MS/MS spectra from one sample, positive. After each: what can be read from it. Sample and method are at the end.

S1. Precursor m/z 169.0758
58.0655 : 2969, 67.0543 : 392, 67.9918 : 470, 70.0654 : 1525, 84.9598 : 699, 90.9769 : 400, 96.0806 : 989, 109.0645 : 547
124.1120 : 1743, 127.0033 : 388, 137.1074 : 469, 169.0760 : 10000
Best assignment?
Best ion formula, uncertain: C11H9N2+. Elutes at 143 s.

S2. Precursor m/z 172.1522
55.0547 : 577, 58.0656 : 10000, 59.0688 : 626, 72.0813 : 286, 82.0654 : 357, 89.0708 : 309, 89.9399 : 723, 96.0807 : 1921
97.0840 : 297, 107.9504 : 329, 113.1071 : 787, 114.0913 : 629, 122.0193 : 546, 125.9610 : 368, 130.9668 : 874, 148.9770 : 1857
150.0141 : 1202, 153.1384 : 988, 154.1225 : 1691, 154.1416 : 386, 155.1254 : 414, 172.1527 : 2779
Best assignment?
C9H19N2O+; most likely C9H18N2O as [M+H]+. No structure assigned. The selected precursor is its M+1 isotope peak. Estimated probability 0.91. Elutes at 27 s.

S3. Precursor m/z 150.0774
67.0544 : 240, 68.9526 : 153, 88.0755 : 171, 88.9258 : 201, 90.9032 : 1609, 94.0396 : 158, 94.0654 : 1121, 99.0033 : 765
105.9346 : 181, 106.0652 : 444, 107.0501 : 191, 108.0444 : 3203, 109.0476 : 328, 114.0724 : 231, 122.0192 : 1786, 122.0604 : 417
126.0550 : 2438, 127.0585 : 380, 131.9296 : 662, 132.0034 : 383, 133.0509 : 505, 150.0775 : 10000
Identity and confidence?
Best ion formula, uncertain: C6H8N5+. The call may need more than this one scan. Elutes at 17 s.

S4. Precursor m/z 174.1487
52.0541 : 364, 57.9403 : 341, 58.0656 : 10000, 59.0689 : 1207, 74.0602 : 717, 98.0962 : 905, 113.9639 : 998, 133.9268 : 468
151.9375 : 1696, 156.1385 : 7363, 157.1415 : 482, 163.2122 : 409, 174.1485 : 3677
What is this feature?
C9H20NO2+; most likely C9H19NO2 as [M+H]+. No structure assigned. Estimated probability 0.82. Elutes at 18 s.
Peak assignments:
- 58.0656 C3H8N+ (loss of C6H12O2)
- 74.0602 C3H8NO+ (loss of C6H12O)
- 98.0962 C6H12N+ (loss of C3H8O2)
- 156.1385 C9H18NO+ (loss of H2O)
- 174.1485 C9H20NO2+ precursor

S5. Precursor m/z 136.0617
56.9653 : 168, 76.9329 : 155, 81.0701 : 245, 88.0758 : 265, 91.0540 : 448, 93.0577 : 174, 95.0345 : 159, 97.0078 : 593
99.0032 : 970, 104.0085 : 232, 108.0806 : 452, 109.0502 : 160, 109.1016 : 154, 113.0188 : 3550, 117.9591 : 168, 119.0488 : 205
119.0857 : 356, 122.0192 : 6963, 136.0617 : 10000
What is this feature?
The ion is C5H6N5+. Elutes at 21 s.

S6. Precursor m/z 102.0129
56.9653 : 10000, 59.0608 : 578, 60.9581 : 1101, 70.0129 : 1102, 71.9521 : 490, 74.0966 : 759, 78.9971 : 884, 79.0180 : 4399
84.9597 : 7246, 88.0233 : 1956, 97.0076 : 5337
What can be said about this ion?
Reads as inorganic or metal-containing ion. Estimated probability 0.80. Elutes at 162 s.

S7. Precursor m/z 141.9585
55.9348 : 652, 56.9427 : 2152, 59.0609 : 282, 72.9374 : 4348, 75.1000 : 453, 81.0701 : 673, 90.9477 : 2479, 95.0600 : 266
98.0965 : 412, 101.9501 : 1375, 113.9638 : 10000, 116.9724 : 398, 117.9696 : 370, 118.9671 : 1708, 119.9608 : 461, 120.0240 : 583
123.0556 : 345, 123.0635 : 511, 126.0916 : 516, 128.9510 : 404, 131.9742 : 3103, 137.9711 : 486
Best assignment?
Reads as inorganic or metal-containing ion. Estimated probability 0.80. Elutes at 18 s.

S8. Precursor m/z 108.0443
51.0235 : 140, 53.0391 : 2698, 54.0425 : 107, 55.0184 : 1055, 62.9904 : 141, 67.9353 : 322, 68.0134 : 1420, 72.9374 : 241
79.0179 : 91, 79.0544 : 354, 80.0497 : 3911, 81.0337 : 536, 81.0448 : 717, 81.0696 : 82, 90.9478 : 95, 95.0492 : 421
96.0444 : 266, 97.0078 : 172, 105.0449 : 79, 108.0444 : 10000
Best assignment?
Best ion formula, uncertain: C6H6NO+. Estimated probability 0.86. Elutes at 18 s.
Peak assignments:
- 53.0391 C4H5+ (loss of C2HNO)
- 55.0184 C3H3O+ (loss of C3H3N)
- 68.0134 C3H2NO+ (loss of C3H4)
- 80.0497 C5H6N+ (loss of CO)
- 81.0337 C5H5O+ (loss of HCN)
- 108.0444 C6H6NO+ precursor
Structure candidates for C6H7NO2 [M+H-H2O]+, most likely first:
- 17% 3-amino-4-hydroxycyclohexa-2,5-dien-1-one, NC1=CC(=O)C=CC1O
- 7% 6-(hydroxymethyl)pyridin-3-ol, OCc1ccc(O)cn1
- 5% 2-(hydroxymethyl)-3H-pyridin-4-one, O=C1C=CN=C(CO)C1
- 71% other

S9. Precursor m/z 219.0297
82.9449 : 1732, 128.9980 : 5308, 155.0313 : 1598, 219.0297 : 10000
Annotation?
Best ion formula, uncertain: C6H12NaO5S+. Estimated probability 0.83. Elutes at 17 s.
Peak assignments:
- 128.9980 C3H6NaO2S+ (loss of C3H6O3)
- 155.0313 C5H8NaO4+ (loss of CH4OS)
- 219.0297 C6H12NaO5S+ precursor

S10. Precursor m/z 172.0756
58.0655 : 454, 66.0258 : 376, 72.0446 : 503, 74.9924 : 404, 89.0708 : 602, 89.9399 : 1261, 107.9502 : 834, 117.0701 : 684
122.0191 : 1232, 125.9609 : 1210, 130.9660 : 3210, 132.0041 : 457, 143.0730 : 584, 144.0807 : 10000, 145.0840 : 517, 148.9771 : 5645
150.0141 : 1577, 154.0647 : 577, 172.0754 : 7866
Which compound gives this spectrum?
The ion is C11H10NO+. Elutes at 47 s.

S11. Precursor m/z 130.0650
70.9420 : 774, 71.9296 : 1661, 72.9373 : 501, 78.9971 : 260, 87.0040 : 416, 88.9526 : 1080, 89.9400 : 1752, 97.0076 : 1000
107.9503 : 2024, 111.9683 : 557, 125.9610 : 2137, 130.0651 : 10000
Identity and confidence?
Best ion formula, uncertain: C9H8N+. Elutes at 48 s.

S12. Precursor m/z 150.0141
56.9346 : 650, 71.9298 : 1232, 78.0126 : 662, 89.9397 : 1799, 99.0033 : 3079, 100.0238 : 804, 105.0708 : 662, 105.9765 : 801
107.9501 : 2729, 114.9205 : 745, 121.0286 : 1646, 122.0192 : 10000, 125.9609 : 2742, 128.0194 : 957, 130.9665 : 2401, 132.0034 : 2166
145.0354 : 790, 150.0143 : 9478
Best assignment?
Precursor loses H2O to 132.0034, CO to 122.0192. Elutes at 61 s.

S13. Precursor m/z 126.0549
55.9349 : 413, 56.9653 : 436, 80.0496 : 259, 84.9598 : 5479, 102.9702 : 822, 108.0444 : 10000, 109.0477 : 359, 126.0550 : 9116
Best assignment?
Best ion formula, uncertain: C6H8NO2+. Another ion of the same compound would help confirm this. Estimated probability 0.89. Elutes at 17 s.
Peak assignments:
- 108.0444 C6H6NO+ (loss of H2O)
- 126.0550 C6H8NO2+ precursor

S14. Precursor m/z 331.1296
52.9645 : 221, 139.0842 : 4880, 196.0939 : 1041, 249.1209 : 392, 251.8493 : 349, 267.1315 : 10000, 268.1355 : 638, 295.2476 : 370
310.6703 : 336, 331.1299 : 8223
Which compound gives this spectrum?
C12H24N2NaO5S+; most likely C12H24N2O5S as [M+Na]+. No structure assigned. Estimated probability 0.87. Elutes at 29 s.
Peak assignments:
- 139.0842 C5H12N2NaO+ (loss of C7H12O4S)
- 196.0939 C8H15NNaO3+ (loss of C4H9NO2S)
- 267.1315 C11H20N2NaO4+ (loss of CH4OS)
- 331.1299 C12H24N2NaO5S+ precursor
Structure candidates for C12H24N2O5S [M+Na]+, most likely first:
- 14% C[S+]([O-])CCNC(=O)CCNC(=O)C(O)C(C)(C)CO (in silico)
- 86% other

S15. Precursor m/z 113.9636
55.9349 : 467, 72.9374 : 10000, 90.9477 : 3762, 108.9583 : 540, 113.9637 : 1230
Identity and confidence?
Likely iron adduct ion: FeC2H4NO+. Estimated probability 0.96. Elutes at 112 s.

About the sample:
Organism: Marinobacter
MS platform: Q Exactive
Preparation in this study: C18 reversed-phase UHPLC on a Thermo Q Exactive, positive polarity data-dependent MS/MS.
Data set: Bacterial inhibitory zone exp 20190118
Keywords: bacteria
